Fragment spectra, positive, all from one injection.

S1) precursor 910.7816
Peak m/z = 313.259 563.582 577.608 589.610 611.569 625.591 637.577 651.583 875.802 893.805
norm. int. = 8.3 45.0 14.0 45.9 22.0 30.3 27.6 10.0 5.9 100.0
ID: Ion formula probably C58H104NO6+. It comes off at 70.1 min.

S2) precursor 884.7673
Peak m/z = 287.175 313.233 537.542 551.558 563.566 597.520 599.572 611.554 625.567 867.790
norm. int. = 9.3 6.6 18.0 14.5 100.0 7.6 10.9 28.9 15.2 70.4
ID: Ion formula probably C56H102NO6+. It comes off at 70.2 min.

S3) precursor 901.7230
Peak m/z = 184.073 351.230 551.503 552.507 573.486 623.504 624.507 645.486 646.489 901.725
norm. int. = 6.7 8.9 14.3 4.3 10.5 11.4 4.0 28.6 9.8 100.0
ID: Ion formula probably C57H98NaO6+. It comes off at 70.2 min.

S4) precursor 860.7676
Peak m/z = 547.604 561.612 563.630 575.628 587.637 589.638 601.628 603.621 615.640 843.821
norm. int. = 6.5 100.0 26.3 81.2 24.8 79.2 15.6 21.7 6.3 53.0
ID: The ion is C54H102NO6+. A better scan would help confirm this. It comes off at 70.2 min.

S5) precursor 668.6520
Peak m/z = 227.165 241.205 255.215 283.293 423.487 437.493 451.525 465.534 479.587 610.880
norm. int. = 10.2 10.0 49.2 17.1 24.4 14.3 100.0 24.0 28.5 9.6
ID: Ion formula probably C42H86NO4+. It comes off at 70.2 min.

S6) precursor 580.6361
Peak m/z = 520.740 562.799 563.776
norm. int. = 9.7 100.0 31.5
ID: Reads as inorganic or metal-containing ion. A better scan would help confirm this. It comes off at 70.3 min.

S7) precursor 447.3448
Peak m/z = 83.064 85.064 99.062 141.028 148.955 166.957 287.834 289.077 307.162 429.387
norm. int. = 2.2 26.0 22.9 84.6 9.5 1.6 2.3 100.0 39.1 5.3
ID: Ion formula probably C28H47O4+. A better scan would help confirm this. Some main peaks are unassigned, so the spectrum may be mixed. It comes off at 70.3 min.

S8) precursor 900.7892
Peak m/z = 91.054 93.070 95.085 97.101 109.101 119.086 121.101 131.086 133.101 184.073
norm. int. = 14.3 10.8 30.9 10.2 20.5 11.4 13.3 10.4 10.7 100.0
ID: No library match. Formula: undetermined. Small ions: 109.101 C8H13+, 95.085 C7H11+, 91.054 C7H7+. It comes off at 70.3 min.

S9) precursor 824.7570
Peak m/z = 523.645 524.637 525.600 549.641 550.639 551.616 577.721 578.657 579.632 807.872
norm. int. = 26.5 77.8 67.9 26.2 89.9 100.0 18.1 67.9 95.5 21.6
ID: Ion formula probably C51H100NO6+. The selected precursor is its M+2 isotope peak. It comes off at 70.4 min.

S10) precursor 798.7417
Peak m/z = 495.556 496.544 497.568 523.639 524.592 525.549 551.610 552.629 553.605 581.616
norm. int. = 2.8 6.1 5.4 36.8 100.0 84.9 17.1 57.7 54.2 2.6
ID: Ion formula probably C49H98NO6+. The selected precursor is its M+2 isotope peak. It comes off at 70.4 min.

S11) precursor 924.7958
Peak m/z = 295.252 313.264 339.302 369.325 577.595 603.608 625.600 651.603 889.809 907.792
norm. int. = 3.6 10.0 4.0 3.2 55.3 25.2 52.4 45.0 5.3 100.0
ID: Ion formula probably C59H106NO6+. It comes off at 70.4 min.

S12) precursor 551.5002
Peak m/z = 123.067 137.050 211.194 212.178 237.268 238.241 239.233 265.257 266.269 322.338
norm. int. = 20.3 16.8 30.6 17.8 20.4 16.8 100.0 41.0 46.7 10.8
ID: Ion formula probably C35H67O4+. A better scan would help confirm this. It comes off at 70.5 min.

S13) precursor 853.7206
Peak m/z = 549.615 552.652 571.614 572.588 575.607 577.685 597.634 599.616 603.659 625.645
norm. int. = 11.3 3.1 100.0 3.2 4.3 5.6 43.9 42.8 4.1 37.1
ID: Ion C53H98NaO6+, likely [M+Na]+ of C53H98O6; structure open. A better scan would help confirm this. It comes off at 70.5 min.

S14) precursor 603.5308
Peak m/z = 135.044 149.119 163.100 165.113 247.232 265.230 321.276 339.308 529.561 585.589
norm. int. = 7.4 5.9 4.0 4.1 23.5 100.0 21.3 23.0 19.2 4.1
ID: The ion is C39H71O4+. A better scan would help confirm this. Some main peaks are unassigned, so the spectrum may be mixed. It comes off at 70.5 min.

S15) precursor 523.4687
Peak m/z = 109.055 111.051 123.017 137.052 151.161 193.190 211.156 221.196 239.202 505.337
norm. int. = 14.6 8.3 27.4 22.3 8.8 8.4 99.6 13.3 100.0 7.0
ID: The ion is C33H63O4+. A better scan would help confirm this. It comes off at 70.6 min.

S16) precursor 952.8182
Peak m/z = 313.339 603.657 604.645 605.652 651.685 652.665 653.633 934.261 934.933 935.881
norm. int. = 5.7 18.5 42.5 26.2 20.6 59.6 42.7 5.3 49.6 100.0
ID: Ion formula probably C61H108NO6+. The selected precursor is its M+2 isotope peak. It comes off at 70.6 min.

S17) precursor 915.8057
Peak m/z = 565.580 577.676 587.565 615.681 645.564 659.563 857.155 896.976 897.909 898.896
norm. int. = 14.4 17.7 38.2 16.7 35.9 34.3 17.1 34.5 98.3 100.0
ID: Ion formula probably C57H107N2O6+. This ion alone may not settle the call. It comes off at 70.6 min.

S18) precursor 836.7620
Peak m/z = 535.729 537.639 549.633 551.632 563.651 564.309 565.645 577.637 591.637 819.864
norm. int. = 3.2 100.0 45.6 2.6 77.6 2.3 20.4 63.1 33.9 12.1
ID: Ion formula probably C52H102NO6+. A better scan would help confirm this. It comes off at 70.7 min.

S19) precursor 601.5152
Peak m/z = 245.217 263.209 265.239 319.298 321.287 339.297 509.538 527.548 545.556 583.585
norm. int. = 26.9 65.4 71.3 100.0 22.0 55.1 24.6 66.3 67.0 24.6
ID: Ion formula probably C39H69O4+. It comes off at 70.7 min.

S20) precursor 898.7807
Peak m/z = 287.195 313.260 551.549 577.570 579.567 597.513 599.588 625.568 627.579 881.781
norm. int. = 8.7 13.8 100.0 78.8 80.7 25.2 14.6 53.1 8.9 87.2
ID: Ion formula probably C57H104NO6+. A better scan would help confirm this. It comes off at 70.7 min.

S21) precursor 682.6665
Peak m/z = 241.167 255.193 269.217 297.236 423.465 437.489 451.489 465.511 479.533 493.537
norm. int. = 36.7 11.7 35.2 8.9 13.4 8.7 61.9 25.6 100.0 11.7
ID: Ion formula probably C43H88NO4+. A better scan would help confirm this. It comes off at 70.7 min.

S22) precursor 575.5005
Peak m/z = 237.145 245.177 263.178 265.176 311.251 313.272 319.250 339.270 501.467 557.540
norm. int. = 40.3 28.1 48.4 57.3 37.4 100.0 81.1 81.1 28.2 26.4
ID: Ion formula probably C37H67O4+. It comes off at 70.8 min.

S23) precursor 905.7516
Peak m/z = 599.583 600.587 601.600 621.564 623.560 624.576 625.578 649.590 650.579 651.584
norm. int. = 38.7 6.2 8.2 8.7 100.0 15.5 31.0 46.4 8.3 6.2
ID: Ion formula probably C57H102NaO6+. It comes off at 70.8 min.

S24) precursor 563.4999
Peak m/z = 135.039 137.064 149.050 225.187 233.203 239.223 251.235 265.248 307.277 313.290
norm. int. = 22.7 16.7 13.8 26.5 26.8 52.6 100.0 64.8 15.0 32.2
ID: The ion is C36H67O4+. A better scan would help confirm this. It comes off at 70.9 min.

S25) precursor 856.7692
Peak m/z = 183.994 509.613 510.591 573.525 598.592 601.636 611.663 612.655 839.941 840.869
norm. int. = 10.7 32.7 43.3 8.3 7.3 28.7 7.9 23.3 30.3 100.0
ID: Ion formula probably C55H102NO5+. A better scan would help confirm this. It comes off at 70.9 min.

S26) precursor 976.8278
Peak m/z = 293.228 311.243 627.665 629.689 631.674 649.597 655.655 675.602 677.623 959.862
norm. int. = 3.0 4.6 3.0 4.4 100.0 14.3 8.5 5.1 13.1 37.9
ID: The ion is C63H110NO6+. Class: Glycerolipids. It comes off at 71.0 min.

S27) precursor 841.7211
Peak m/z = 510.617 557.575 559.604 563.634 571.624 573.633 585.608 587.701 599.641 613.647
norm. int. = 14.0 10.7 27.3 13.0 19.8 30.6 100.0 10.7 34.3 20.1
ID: The ion is C52H98NaO6+. A better scan would help confirm this. It comes off at 71.0 min.

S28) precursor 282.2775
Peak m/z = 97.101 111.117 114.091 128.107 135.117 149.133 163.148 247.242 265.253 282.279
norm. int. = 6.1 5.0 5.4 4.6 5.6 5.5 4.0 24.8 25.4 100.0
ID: Tentatively the lipid FA 18:1 amide (C18H35NO, [M+H]+). It comes off at 71.0 min.

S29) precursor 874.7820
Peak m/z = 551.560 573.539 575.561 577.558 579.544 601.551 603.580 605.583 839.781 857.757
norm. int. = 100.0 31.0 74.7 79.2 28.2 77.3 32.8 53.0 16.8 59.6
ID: Ion formula probably C55H104NO6+. It comes off at 71.0 min.

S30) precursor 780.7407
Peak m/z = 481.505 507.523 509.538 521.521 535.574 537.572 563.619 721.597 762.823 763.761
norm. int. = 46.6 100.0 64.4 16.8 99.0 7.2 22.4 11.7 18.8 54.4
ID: Ion formula probably C49H98NO5+. It comes off at 71.0 min.

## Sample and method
Organism or sample type: Homo sapiens
MS platform: LTQ Orbitrap Velos
Preparation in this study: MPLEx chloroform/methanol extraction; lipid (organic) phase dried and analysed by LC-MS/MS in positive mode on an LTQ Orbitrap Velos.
Sample: method: lipidomics, positive mode; treatment: MERS-CoV delta16 mutant infection; material: Calu-3 2B4 cells; time: 12 hours
Dataset: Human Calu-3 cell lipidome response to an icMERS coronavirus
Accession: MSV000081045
